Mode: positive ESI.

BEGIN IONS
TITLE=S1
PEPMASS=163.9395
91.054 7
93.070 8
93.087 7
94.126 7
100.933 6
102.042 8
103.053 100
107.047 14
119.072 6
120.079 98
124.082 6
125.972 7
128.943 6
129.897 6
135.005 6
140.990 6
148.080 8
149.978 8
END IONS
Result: Not annotated. tR 0.5 min.

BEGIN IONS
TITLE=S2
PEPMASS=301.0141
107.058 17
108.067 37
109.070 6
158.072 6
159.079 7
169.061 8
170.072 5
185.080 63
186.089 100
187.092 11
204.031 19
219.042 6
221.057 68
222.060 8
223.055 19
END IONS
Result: Losses from the precursor: SO3 to 221.057. Formula candidates: C10H10ClN4O3S+, score 0.11. tR 0.5 min.

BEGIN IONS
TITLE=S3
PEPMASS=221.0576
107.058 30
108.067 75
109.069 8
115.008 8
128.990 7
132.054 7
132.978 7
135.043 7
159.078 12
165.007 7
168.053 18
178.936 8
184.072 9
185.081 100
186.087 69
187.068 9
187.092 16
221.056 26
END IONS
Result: C10H10ClN4+; most likely C10H9ClN4 as [M+H]+. No structure assigned. This scan alone may not settle the call. (p = 0.76). tR 0.6 min.
Annotated peaks: 221.056 C10H10ClN4+ (precursor); 185.081 C10H9N4+ (loss of HCl)

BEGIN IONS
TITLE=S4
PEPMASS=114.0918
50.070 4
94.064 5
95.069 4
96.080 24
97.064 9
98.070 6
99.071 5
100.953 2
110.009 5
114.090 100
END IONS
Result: C6H12NO+; most likely C6H11NO as [M+H]+. No structure assigned. This scan alone may not settle the call. (p = 0.86). tR 0.9 min.
Annotated peaks: 114.090 C6H12NO+ (precursor); 97.064 C6H9O+ (loss of NH3); 96.080 C6H10N+ (loss of H2O)

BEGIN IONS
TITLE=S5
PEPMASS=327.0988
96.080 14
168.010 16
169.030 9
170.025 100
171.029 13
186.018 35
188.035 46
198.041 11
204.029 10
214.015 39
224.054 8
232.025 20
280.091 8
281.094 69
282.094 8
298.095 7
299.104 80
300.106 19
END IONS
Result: Losses from the precursor: CO to 299.104, CH2O2 to 281.094. tR 1.0 min.

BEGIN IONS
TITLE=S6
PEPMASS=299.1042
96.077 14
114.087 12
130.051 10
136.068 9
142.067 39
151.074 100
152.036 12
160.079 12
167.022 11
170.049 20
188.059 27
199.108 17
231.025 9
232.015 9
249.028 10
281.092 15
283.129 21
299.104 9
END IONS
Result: Losses from the precursor: H2O to 281.092. Formula candidates: C13H19N2O4S+, score 0.14. tR 1.1 min.

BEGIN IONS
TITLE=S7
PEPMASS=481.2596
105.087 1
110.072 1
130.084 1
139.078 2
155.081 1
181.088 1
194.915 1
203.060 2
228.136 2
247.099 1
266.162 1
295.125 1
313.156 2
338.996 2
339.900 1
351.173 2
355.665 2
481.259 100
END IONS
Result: The ion is C20H42NaO11+. Another ion of the same compound would help confirm this. tR 2.5 min.

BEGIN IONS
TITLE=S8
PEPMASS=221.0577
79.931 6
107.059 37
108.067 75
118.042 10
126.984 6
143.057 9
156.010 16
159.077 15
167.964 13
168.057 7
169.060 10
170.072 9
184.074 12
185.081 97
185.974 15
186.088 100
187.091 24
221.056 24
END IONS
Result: C10H10ClN4+; most likely C10H9ClN4 as [M+H]+. No structure assigned. This scan alone may not settle the call. (p = 0.79). tR 2.8 min.
Annotated peaks: 221.056 C10H10ClN4+ (precursor); 185.081 C10H9N4+ (loss of HCl); 170.072 C10H8N3+ (loss of H2ClN); 107.059 C6H7N2+ (loss of C4H3ClN2)

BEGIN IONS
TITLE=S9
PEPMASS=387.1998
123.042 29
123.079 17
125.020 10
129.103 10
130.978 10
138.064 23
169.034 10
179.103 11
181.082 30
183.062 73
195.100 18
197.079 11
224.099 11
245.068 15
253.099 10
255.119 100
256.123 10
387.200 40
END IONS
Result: C17H32NaO8+; most likely C17H32O8 as [M+Na]+. No structure assigned. This scan alone may not settle the call. (p = 0.82). tR 2.9 min.
Annotated peaks: 387.200 C17H32NaO8+ (precursor); 255.119 C11H20NaO5+ (loss of C6H12O3); 183.062 C7H12NaO4+; 181.082 C8H14NaO3+; 179.103 C9H16NaO2+; 169.034 C4H9O7+; 125.020 C4H6NaO3+; 123.079 C8H11O+; 123.042 C5H8NaO2+

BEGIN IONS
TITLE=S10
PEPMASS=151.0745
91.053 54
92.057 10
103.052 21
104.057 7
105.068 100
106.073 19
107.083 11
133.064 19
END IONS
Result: Tentative composition C9H11O2+. This scan alone may not settle the call. (p = 0.77). tR 3.5 min.
Annotated peaks: 133.064 C9H9O+ (loss of H2O); 105.068 C8H9+ (loss of CH2O2); 91.053 C7H7+ (loss of C2H4O2)

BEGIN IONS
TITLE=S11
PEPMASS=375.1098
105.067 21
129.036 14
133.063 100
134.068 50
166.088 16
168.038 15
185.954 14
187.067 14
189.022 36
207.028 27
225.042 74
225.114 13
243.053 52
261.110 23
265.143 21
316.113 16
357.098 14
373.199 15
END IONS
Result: Losses from the precursor: H2O to 357.098. tR 3.5 min.

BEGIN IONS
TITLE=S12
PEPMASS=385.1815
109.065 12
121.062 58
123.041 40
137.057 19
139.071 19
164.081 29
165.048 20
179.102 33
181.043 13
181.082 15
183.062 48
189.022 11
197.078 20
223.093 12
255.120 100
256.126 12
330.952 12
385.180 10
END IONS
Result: Tentative composition C19H29O8+. This scan alone may not settle the call. Some main peaks are unassigned, so the spectrum may be mixed. tR 3.5 min.

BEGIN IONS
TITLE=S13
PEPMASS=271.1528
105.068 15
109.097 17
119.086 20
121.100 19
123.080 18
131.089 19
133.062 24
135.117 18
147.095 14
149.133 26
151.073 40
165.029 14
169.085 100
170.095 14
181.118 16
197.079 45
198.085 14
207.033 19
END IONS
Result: C14H23O5+; most likely C14H22O5 as [M+H]+. No structure assigned. Some main peaks are unassigned, so the spectrum may be mixed. tR 3.6 min.

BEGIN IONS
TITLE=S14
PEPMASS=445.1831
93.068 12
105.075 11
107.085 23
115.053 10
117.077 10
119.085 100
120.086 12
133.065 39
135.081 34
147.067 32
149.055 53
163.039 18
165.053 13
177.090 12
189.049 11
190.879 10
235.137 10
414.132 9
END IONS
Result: Tentative composition C24H29O8+. This scan alone may not settle the call. (p = 0.87). tR 3.8 min.
Possible structures for C24H28O8 [M+H]+ (probability): Cc1ccc(C2OC3COC(c4ccc(C)c(C(=O)O)c4)OC3C(C(O)CO)O2)cc1C (in silico) 0.06; Cc1ccc(C2OC3COC(c4ccc(C(=O)O)c(C)c4)OC3C(C(O)CO)O2)cc1C (in silico) 0.06; none of these 0.88
Annotated peaks: 177.090 C11H13O2+; 165.053 C9H9O3+; 163.039 C9H7O3+; 135.081 C9H11O+; 133.065 C9H9O+; 119.085 C9H11+; 115.053 C9H7+; 107.085 C8H11+

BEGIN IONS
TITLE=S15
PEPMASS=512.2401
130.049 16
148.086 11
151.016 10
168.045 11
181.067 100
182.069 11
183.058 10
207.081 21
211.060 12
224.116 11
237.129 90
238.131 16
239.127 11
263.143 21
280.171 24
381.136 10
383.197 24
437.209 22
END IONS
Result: C24H38N3O7S+; most likely C24H37N3O7S as [M+H]+. No structure assigned. Likely class: Carboxylic acids and derivatives. (p = 0.90). tR 3.8 min.
Possible structures for C24H37N3O7S [M+H]+ (probability): CC(C)(C)c1cc(SCC(NC(=O)CCC(N)C(=O)O)C(=O)NCC(=O)O)cc(C(C)(C)C)c1O (in silico) 0.23; none of these 0.77
Annotated peaks: 437.209 C22H33N2O5S+ (loss of C2H5NO2); 381.136 C19H25O6S+ (loss of C5H13N3O); 239.127 C13H19O4+; 224.116 C14H14N3+; 211.060 C10H11O5+; 183.058 C8H11N2OS+; 181.067 C10H13OS+; 151.016 C3H7N2O3S+; 148.086 C8H10N3+; 130.049 C5H8NO3+

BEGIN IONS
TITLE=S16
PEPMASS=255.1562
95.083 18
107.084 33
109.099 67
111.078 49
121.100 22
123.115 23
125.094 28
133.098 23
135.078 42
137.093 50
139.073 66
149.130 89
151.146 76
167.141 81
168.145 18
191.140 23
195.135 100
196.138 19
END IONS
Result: Tentative composition C14H23O4+. This scan alone may not settle the call. Some main peaks are unassigned, so the spectrum may be mixed. tR 4.0 min.

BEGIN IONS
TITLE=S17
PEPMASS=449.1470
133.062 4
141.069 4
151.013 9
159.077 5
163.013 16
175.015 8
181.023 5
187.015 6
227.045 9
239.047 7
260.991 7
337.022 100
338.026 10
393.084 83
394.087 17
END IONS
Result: [M+H]+ of C19H30O8P2; best candidate, uncertain: CC(C)(C)c1ccc(OP2(=O)OCC3(COP(=O)(O)OC3)CO2)c(C(C)(C)C)c1. (p = 0.51). tR 4.1 min.
Possible structures for C19H30O8P2 [M+H]+ (probability): CC(C)(C)c1ccc(OP2(=O)OCC3(COP(=O)(O)OC3)CO2)c(C(C)(C)C)c1 0.51; none of these 0.49
Annotated peaks: 393.084 C15H23O8P2+ (loss of C4H8); 337.022 C11H15O8P2+ (loss of C8H16); 260.991 C5H11O8P2+ (loss of C14H20); 227.045 C10H12O4P+; 187.015 C7H8O4P+; 175.015 C6H8O4P+; 141.069 C11H9+

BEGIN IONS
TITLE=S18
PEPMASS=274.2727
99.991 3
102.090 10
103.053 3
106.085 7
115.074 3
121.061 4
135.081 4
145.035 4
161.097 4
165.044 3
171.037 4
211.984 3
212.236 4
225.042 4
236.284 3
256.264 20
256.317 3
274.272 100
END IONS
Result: The ion is C16H36NO2+. tR 4.2 min.

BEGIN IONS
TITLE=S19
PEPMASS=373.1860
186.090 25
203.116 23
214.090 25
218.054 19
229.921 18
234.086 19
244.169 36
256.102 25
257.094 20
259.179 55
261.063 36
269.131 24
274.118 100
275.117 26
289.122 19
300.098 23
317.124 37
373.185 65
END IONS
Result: Reads as calcium adduct ion (CaC15H31N3O5+). (p = 0.74). tR 4.2 min.

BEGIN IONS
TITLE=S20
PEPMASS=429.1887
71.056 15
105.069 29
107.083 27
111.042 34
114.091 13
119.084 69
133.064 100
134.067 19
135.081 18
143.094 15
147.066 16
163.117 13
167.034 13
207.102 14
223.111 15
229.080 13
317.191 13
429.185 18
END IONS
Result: The ion is C24H29O7+. This scan alone may not settle the call. tR 4.2 min.

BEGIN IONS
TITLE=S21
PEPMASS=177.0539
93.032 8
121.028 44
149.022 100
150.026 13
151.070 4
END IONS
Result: The ion is C10H9O3+. This scan alone may not settle the call. (p = 0.98). tR 4.2 min.
Possible structures for C10H10O4 [M+H-H2O]+ (probability): Monoethyl phthalate, CCOC(=O)c1ccccc1C(=O)O 0.32; none of these 0.68
Annotated peaks: 149.022 C8H5O3+ (loss of C2H4); 121.028 C7H5O2+ (loss of C3H4O); 93.032 C6H5O+ (loss of C4H4O2)

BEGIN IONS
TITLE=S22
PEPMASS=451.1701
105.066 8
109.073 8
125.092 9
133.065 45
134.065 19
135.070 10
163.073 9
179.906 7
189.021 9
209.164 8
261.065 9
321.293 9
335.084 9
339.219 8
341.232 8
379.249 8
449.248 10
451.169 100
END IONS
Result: Tentative composition C24H28NaO7+. Another ion of the same compound would help confirm this. tR 4.2 min.

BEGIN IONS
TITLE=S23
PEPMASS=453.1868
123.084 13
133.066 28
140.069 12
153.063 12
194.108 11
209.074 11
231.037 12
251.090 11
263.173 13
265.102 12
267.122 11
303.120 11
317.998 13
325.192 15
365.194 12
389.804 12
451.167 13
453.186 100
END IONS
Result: Tentative composition C24H30NaO7+. This scan alone may not settle the call. tR 4.3 min.

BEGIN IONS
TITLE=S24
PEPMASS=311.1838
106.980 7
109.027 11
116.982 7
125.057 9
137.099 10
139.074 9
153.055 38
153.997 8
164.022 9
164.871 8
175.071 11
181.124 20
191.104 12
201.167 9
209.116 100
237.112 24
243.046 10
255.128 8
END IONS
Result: Tentative composition C17H27O5+. (p = 0.80). tR 4.4 min.
Annotated peaks: 237.112 C13H17O4+ (loss of C4H10O); 209.116 C12H17O3+ (loss of C5H10O2); 153.055 C8H9O3+ (loss of C9H18O2); 139.074 C8H11O2+ (loss of C9H16O3); 116.982 C3HO5+ (loss of C14H26); 109.027 C6H5O2+

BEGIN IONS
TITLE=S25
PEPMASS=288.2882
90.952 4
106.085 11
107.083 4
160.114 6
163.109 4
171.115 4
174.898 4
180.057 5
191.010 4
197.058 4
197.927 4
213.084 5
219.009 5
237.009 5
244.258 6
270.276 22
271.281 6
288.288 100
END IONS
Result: Tentative composition C17H38NO2+. tR 4.6 min.

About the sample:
Sample origin: Homo sapiens
Mass spectrometer: maXis
Preparation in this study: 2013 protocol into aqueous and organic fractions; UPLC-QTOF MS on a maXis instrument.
Sample metadata: method: organic extract, maXis; material: gastrointestinal mucosal biopsy or stool
Title: Human dataset
